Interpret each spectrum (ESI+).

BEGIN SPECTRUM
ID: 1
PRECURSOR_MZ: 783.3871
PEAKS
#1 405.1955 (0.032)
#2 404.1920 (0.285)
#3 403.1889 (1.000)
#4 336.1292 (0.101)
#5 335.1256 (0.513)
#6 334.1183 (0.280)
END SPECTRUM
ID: Tentative composition C48H56NaO8+. Likely class: Coumarins and derivatives. Elutes at 552 s.
Peak assignments: 334.1183 C19H19NaO4+• | 335.1256 C19H20NaO4+ | 403.1889 C24H28NaO4+

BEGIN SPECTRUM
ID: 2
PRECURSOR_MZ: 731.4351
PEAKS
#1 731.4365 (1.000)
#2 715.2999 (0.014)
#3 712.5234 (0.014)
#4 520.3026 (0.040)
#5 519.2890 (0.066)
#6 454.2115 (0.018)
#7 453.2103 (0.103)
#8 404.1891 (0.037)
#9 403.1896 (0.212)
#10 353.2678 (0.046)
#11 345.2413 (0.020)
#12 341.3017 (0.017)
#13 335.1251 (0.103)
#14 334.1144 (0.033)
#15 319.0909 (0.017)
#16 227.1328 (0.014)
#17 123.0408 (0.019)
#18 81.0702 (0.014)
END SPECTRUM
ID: By mass alone: 81.0702 C6H9+. Formula: undetermined. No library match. Elutes at 555 s.

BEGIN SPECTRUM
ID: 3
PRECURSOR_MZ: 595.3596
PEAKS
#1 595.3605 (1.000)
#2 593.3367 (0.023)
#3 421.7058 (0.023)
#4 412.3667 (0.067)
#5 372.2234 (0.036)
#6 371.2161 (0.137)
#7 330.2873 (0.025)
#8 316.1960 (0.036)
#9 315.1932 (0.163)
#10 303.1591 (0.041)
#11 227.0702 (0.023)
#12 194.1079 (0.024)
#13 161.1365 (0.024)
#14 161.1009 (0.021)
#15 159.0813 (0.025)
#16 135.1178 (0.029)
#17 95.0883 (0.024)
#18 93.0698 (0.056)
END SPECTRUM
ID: Tentative composition C34H52NaO7+. A better scan would help confirm this. Elutes at 557 s.

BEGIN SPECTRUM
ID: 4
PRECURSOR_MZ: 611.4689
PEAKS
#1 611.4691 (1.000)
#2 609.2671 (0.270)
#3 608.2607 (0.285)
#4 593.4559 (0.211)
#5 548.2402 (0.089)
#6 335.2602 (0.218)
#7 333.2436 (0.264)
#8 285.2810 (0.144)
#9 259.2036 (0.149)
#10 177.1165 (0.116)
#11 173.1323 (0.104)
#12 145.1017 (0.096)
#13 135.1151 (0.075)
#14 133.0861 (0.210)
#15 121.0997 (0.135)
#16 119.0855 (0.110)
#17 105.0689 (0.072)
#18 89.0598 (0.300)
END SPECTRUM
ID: Tentative composition C39H63O5+. Elutes at 562 s.

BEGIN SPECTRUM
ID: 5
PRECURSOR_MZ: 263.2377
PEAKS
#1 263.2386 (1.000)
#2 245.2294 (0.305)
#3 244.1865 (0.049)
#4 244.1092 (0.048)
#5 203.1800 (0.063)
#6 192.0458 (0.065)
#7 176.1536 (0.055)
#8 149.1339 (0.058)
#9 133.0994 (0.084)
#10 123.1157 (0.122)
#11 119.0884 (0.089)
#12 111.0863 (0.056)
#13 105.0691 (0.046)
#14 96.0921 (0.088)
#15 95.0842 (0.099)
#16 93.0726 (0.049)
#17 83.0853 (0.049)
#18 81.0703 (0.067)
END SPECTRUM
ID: Ion formula C18H31O+; adduct and structure open. Elutes at 568 s.

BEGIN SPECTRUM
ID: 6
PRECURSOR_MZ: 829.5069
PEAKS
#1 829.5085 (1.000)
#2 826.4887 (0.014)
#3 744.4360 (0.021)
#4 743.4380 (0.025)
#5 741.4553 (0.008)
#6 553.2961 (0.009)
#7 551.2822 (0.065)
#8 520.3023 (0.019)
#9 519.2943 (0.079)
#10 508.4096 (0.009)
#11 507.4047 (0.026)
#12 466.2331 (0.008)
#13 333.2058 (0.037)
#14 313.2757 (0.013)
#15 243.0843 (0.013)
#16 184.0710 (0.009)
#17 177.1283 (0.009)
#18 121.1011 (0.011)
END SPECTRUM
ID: By mass alone: 121.1011 C9H13+. Formula: undetermined. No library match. Elutes at 570 s.

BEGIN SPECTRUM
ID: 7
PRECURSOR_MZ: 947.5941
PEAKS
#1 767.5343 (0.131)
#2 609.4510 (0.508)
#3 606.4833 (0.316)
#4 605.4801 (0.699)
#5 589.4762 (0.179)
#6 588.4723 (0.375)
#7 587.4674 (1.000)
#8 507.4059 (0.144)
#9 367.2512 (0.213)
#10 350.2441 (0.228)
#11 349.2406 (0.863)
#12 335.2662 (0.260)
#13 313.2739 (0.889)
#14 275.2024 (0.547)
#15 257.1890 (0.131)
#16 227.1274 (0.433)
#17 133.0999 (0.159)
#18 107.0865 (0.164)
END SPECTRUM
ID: Formula: undetermined. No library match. Elutes at 576 s.

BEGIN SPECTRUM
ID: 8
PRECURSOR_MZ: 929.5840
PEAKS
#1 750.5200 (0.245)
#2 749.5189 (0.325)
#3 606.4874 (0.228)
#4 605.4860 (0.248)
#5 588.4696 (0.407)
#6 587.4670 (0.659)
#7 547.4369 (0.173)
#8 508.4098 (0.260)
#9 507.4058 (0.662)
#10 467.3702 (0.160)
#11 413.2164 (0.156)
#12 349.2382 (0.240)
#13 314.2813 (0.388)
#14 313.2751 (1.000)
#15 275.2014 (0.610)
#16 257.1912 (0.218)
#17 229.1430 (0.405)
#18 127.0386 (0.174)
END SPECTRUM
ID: Losses from the precursor: C6H12O6 to 749.5189. Formula: undetermined. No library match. Elutes at 577 s.

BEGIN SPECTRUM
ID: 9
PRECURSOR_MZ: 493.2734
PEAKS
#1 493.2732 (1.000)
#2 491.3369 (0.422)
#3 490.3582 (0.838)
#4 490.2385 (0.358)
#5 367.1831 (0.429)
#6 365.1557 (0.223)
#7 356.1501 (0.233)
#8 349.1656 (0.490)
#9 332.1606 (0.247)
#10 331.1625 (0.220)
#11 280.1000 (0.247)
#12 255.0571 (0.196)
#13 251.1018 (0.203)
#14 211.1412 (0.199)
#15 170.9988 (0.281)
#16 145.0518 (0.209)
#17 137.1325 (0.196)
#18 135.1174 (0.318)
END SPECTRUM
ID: By mass alone: 137.1325 C10H17+, 135.1174 C10H15+. Formula: undetermined. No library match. Elutes at 578 s.

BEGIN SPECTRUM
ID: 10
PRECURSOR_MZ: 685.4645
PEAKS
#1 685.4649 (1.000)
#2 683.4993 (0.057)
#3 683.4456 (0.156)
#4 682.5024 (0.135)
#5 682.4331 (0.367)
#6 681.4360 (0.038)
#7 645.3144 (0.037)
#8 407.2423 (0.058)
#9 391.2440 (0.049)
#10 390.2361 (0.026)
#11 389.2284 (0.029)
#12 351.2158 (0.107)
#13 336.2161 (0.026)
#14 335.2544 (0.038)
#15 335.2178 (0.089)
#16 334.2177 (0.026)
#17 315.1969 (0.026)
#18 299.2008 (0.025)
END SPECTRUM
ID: Tentative composition C39H66NaO8+. Elutes at 580 s.

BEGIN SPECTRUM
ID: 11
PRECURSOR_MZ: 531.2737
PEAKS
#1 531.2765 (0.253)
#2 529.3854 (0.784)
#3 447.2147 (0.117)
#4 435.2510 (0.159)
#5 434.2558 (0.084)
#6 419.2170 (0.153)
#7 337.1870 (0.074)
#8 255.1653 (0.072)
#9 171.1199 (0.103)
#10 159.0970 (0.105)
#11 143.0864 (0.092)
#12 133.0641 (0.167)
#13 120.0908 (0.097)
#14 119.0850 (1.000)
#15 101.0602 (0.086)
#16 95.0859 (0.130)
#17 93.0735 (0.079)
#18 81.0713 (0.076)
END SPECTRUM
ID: Tentative composition C29H35F4N4O+. A better scan would help confirm this. Elutes at 581 s.
Peak assignments: 95.0859 C7H11+ | 119.0850 C9H11+ | 133.0641 C9H9O+ | 435.2510 C24H32F3N3O+• | 531.2765 C29H35F4N4O+ precursor

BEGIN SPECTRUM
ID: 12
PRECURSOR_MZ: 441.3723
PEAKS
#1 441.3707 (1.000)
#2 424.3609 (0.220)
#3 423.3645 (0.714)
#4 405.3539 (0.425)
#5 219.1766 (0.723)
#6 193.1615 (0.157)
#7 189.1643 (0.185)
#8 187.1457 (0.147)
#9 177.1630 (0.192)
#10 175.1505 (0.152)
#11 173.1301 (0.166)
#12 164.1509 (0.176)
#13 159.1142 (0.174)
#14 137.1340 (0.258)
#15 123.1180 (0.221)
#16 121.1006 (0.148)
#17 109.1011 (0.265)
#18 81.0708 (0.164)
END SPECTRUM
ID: Ion formula C30H49O2+; adduct and structure open. Elutes at 584 s.

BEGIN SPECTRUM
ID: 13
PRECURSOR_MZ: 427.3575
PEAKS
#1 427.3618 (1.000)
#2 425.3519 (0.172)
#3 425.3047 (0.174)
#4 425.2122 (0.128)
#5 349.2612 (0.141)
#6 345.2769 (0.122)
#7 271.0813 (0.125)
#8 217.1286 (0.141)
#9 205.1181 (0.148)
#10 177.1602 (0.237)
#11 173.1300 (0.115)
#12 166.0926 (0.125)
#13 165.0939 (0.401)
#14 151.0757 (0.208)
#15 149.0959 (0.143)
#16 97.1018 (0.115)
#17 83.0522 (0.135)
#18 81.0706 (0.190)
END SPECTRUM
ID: By mass alone: 151.0757 C9H11O2+, 149.0959 C10H13O+, 97.1018 C7H13+. Formula: undetermined. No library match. Elutes at 585 s.

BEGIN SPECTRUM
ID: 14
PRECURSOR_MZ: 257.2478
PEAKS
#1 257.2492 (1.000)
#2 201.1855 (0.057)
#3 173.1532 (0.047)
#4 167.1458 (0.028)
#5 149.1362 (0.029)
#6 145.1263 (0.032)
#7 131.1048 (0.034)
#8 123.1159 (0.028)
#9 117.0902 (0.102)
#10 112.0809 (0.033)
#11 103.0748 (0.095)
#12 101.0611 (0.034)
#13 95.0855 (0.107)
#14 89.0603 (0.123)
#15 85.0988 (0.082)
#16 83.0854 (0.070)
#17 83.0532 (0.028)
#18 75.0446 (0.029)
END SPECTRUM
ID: Ion formula C16H33O2+; adduct and structure open. Elutes at 595 s.

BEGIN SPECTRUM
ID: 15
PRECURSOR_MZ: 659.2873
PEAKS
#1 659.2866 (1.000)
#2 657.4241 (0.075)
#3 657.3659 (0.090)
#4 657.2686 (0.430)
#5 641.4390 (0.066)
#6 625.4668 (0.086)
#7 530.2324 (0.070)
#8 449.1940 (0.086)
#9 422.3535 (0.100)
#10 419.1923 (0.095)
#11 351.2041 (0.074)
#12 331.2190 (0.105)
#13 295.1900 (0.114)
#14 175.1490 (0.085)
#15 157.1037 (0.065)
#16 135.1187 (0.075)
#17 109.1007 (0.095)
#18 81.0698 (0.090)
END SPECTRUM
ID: By mass alone: 109.1007 C8H13+, 81.0698 C6H9+. Formula: undetermined. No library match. Elutes at 596 s.

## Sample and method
Organism or sample type: Citrus sinensis
Instrument: maXis 4G
Preparation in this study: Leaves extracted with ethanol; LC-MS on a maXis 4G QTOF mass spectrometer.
Method: maXis 4G LC-MS
Material: leaf
Extract: ethanol
Dataset: UCR citrus survivor study orchard samples 2018
Keywords: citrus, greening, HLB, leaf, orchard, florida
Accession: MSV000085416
